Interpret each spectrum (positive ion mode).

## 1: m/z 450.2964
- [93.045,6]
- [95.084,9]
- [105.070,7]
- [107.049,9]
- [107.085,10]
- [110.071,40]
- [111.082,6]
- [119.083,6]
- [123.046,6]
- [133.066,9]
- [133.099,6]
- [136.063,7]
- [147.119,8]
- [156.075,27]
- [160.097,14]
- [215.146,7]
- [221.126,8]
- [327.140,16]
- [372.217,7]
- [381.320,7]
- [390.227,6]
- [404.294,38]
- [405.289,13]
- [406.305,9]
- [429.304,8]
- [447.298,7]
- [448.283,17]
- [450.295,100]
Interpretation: Ion formula probably C24H40N3O5+. (p = 0.74). Observed at 257 s.
Peaks:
- 450.295 C24H40N3O5+ precursor
- 406.305 C23H40N3O3+
- 404.294 C23H38N3O3+
- 390.227 C22H32NO5+
- 372.217 C22H30NO4+
- 160.097 C7H14NO3+
- 156.075 C6H10N3O2+
- 133.066 C9H9O+
- 111.082 C7H11O+
- 110.071 C5H8N3+
- 107.085 C8H11+
- 107.049 C7H7O+
- 105.070 C8H9+
- 95.084 C7H11+
- 93.045 C5H5N2+

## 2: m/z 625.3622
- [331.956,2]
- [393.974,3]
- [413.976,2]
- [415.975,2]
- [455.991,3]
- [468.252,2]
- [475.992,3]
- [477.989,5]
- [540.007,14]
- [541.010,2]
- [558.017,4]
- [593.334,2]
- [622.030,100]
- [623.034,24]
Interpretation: Ion formula probably C34H49N4O7+. This scan alone may not settle the call. Some main peaks are unassigned, so the spectrum may be mixed. Observed at 254 s.

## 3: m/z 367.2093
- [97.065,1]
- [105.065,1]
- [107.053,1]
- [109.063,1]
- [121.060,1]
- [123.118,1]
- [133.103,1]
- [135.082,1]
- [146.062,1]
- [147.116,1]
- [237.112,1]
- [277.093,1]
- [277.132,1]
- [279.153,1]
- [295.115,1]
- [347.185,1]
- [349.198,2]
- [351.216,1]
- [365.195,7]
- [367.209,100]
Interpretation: Ion formula probably C18H32NaO6+. This scan alone may not settle the call. Observed at 243 s.

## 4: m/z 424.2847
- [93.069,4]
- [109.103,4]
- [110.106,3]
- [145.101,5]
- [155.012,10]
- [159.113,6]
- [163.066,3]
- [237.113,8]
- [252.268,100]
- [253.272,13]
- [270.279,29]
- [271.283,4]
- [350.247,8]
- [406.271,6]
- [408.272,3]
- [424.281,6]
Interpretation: C20H43NO6P+; most likely C20H42NO6P as [M+H]+. No structure assigned. (p = 0.87). Observed at 377 s.
Peaks:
- 424.281 C20H43NO6P+ precursor
- 406.271 C20H41NO5P+
- 350.247 C17H37NO4P+
- 270.279 C17H36NO+
- 252.268 C17H34N+
- 145.101 C11H13+
- 109.103 C8H13+

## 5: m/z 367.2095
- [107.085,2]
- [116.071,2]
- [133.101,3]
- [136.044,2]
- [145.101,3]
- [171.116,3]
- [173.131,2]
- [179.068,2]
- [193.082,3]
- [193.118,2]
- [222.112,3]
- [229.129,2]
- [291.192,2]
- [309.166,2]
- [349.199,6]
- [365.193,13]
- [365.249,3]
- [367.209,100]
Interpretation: Ion formula probably C18H32NaO6+. This scan alone may not settle the call. (p = 0.82). Observed at 238 s.
Peaks:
- 367.209 C18H32NaO6+ precursor
- 349.199 C18H30NaO5+
- 309.166 C15H26NaO5+
- 193.118 C10H18NaO2+
- 193.082 C9H14NaO3+
- 179.068 C8H12NaO3+
- 171.116 C13H15+
- 145.101 C11H13+
- 133.101 C10H13+
- 107.085 C8H11+

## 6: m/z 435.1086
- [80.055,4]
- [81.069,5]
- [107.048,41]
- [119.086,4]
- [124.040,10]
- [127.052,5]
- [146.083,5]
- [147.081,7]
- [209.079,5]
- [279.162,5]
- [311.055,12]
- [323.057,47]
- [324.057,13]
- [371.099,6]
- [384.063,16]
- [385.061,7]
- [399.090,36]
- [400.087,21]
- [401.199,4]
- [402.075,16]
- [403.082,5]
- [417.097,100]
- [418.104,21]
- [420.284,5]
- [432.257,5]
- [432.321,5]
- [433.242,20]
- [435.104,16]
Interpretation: C24H19O8+; most likely C24H18O8 as [M+H]+. No structure assigned. (p = 0.90). Observed at 245 s.
Peaks:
- 435.104 C24H19O8+ precursor
- 417.097 C24H17O7+
- 403.082 C23H15O7+
- 399.090 C24H15O6+
- 323.057 C18H11O6+
- 311.055 C17H11O6+
- 147.081 C10H11O+
- 119.086 C9H11+
- 107.048 C7H7O+
- 81.069 C6H9+

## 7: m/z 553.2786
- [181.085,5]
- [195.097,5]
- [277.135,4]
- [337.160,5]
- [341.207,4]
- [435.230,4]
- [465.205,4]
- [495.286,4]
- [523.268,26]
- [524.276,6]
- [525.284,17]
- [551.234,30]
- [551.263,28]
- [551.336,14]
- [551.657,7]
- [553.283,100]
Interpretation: Ion formula probably C30H42NaO8+. This scan alone may not settle the call. Observed at 413 s.

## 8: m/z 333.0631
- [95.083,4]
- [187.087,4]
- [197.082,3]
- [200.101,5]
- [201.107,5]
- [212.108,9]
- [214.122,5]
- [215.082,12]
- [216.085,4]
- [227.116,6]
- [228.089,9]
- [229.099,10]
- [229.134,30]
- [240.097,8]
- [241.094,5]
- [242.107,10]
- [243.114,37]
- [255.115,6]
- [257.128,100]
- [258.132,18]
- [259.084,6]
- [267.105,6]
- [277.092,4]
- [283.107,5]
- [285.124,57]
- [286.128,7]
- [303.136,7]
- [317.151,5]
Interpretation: The ion is C12H14N4NaO4S+. This ion alone may not settle the call. Some main peaks are unassigned, so the spectrum may be mixed. Observed at 237 s.

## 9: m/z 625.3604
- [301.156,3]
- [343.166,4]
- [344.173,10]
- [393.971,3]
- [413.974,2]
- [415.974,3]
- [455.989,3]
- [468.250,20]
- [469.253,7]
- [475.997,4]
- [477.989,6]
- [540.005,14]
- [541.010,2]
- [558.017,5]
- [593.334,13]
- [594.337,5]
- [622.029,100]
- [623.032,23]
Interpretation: The ion is C34H49N4O7+. This scan alone may not settle the call. Some main peaks are unassigned, so the spectrum may be mixed. Observed at 250 s.

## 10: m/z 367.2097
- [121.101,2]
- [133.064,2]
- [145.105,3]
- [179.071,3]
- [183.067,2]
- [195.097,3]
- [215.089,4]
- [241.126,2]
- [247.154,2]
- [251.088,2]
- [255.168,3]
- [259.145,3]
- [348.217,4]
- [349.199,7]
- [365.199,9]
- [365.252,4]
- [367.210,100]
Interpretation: Ion formula probably C18H32NaO6+. This scan alone may not settle the call. Observed at 237 s.

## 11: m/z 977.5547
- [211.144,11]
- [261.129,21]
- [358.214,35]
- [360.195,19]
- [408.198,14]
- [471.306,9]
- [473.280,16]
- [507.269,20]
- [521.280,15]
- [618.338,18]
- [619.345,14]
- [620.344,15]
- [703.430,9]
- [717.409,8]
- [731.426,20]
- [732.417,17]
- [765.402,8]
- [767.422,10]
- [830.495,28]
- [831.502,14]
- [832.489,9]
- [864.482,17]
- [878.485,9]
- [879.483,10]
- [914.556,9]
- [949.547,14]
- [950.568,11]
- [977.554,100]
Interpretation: Tentatively Cyclolinopeptide E, CCC(C)C1NC(=O)C(Cc2ccccc2)NC(=O)C(C(C)CC)NC(=O)C2CCCN2C(=O)C(Cc2ccccc2)NC(=O)C(C(C)C)NC(=O)C(C(C)CC)NC(=O)C(CC[S+](C)[O-])NC1=O or a related isomer (C51H76N8O9S, [M+H]+). Likely class: Carboxylic acids and derivatives. This scan alone may not settle the call. (p = 0.52). Observed at 376 s.
Possible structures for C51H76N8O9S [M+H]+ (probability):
- CCC(C)C1N=C(O)C(Cc2ccccc2)N=C(O)C(CC(C)C)N=C(O)C2CCCN2C(=O)C(Cc2ccccc2)N=C(O)C(C(C)C)N=C(O)C(CC(C)C)N=C(O)C(CC[S+](C)[O-])N=C1O: 30%
- Cyclolinopeptide E, CCC(C)C1NC(=O)C(Cc2ccccc2)NC(=O)C(C(C)CC)NC(=O)C2CCCN2C(=O)C(Cc2ccccc2)NC(=O)C(C(C)C)NC(=O)C(C(C)CC)NC(=O)C(CC[S+](C)[O-])NC1=O: 8%
- other: 62%
Peaks:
- 977.554 C51H77N8O9S+ precursor
- 878.485 C46H68N7O8S+

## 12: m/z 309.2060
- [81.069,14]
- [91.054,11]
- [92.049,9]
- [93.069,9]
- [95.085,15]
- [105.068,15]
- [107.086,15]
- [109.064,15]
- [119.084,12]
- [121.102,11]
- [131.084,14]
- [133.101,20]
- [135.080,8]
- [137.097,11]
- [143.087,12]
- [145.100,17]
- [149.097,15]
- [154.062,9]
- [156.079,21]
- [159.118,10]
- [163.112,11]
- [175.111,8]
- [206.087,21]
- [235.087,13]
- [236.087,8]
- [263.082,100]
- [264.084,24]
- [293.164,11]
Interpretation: Ion formula probably C18H29O4+. (p = 0.82). Observed at 246 s.
Peaks:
- 175.111 C12H15O+
- 163.112 C11H15O+
- 159.118 C12H15+
- 149.097 C10H13O+
- 145.100 C11H13+
- 143.087 C11H11+
- 137.097 C9H13O+
- 135.080 C9H11O+
- 133.101 C10H13+
- 131.084 C10H11+
- 121.102 C9H13+
- 119.084 C9H11+
- 109.064 C7H9O+
- 107.086 C8H11+
- 105.068 C8H9+
- 95.085 C7H11+
- 93.069 C7H9+
- 91.054 C7H7+
- 81.069 C6H9+

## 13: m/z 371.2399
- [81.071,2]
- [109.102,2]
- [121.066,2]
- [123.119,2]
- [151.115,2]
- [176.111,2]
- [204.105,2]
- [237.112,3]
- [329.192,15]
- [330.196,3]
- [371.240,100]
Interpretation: The ion is C18H36NaO6+. This scan alone may not settle the call. (p = 0.91). Observed at 305 s.
Peaks:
- 371.240 C18H36NaO6+ precursor
- 329.192 C15H30NaO6+
- 121.066 C8H9O+
- 109.102 C8H13+
- 81.071 C6H9+

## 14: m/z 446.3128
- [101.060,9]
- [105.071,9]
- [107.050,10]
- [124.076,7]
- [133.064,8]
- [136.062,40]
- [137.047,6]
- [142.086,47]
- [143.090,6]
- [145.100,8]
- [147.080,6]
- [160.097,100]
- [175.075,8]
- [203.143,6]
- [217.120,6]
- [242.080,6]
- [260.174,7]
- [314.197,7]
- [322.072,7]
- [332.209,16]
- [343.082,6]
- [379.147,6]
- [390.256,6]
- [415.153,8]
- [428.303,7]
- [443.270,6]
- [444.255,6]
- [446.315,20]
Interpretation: Candidate ion formulas, none certain: C23H44NO7+ (score 0.78, explains 78%). Top candidate: [M+H]+ of C23H43NO7. Under C23H44NO7+: peaks explained: 428.303 C23H42NO6+, 332.209 C16H30NO6+, 314.197 C16H28NO5+, 217.120 C14H17O2+, 203.143 C14H19O+, 175.075 C11H11O2+, 160.097 C7H14NO3+, 147.080 C10H11O+, 145.100 C11H13+, 142.086 C7H12NO2+, 136.062 C4H10NO4+, 133.064 C9H9O+, 124.076 C7H10NO+, 107.050 C7H7O+, 105.071 C8H9+, 101.060 C5H9O2+. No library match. Observed at 261 s.

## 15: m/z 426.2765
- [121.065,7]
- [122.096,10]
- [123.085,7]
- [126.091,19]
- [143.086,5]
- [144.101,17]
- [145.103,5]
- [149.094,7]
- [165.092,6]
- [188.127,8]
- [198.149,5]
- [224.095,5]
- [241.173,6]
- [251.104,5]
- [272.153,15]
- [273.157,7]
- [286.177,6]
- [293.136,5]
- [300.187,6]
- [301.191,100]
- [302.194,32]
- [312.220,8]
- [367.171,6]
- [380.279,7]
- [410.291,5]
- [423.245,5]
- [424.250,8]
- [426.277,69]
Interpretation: Candidate ion formulas, none certain: C25H36N3O3+ (score 0.13, explains 78%). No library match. Observed at 268 s.

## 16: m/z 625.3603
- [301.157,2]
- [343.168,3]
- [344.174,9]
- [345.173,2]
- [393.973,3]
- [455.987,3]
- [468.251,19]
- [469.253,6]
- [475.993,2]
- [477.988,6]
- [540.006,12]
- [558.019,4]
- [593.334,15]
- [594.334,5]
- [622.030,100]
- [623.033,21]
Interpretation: Ion formula probably C34H49N4O7+. This scan alone may not settle the call. Some main peaks are unassigned, so the spectrum may be mixed. Observed at 256 s.

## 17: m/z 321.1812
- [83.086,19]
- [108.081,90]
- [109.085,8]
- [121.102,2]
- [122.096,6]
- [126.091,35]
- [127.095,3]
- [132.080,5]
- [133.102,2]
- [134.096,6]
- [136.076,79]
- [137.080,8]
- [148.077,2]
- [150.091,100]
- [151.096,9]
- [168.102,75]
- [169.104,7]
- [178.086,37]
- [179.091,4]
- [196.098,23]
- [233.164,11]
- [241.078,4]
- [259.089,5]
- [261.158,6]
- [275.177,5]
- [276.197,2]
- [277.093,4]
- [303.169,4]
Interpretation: C17H25N2O4+; most likely C17H24N2O4 as [M+H]+. No structure assigned. (p = 0.89). Observed at 240 s.
Peaks:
- 275.177 C16H23N2O2+
- 261.158 C15H21N2O2+
- 233.164 C14H21N2O+
- 196.098 C10H14NO3+
- 178.086 C10H12NO2+
- 168.102 C9H14NO2+
- 150.091 C9H12NO+
- 136.076 C8H10NO+
- 134.096 C9H12N+
- 132.080 C9H10N+
- 126.091 C7H12NO+
- 122.096 C8H12N+
- 108.081 C7H10N+
- 83.086 C6H11+

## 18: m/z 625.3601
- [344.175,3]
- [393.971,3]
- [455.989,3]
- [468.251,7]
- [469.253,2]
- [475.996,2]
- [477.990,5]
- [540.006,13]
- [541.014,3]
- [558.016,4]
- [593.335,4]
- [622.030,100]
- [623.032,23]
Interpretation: Ion formula probably C34H49N4O7+. This scan alone may not settle the call. Some main peaks are unassigned, so the spectrum may be mixed. Observed at 258 s.

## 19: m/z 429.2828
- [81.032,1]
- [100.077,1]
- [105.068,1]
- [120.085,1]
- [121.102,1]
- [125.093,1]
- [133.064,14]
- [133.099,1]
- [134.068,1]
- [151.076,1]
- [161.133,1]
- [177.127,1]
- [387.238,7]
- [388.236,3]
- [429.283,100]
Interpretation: Losses from the precursor: C3H6 to 387.238. Low-mass fragments fit 121.102 C9H13+. No confident formula. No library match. Observed at 331 s.

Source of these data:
Sample origin: Ceratotherium simum simum
Instrument: maXis
Preparation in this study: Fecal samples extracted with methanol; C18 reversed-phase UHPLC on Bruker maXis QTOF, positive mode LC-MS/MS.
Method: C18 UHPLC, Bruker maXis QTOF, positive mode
Material: feces
Extract: methanol
Study: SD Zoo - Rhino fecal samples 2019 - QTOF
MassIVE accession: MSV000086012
